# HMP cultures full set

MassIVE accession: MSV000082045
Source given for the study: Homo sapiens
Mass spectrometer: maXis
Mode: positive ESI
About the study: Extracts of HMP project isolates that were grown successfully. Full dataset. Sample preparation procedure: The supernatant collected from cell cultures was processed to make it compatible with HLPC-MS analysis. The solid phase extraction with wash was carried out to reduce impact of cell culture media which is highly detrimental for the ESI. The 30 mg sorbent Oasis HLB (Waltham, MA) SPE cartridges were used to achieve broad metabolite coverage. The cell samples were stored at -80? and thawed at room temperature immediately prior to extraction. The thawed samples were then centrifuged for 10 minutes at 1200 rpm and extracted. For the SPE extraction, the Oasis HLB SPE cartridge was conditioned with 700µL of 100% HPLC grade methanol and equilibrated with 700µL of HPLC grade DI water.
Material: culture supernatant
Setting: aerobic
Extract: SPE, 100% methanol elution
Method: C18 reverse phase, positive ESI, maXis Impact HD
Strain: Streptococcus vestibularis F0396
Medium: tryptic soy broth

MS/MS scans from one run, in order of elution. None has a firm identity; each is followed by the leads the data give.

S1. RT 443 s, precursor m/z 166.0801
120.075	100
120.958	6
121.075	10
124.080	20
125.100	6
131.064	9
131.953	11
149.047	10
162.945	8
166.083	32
Neutral losses: CH2O2 to 120.075.

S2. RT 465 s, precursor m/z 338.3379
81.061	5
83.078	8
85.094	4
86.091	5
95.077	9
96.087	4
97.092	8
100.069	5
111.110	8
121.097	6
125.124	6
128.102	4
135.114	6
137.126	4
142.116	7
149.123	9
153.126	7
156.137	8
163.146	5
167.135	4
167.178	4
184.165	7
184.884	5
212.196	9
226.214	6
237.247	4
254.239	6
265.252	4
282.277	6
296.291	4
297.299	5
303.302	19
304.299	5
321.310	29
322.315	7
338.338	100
Neutral losses: NH3 to 321.310, C3H6 to 296.291. Low-mass fragments fit 167.178 C12H23+.

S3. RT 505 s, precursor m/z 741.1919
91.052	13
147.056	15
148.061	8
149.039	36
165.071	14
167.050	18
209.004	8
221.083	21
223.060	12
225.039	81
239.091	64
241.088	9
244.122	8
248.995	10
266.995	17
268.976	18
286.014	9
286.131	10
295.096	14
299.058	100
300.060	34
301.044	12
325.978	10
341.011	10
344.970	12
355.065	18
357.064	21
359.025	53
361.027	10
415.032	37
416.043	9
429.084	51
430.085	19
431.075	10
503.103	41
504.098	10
Likely siloxane background ion. (p = 0.95)
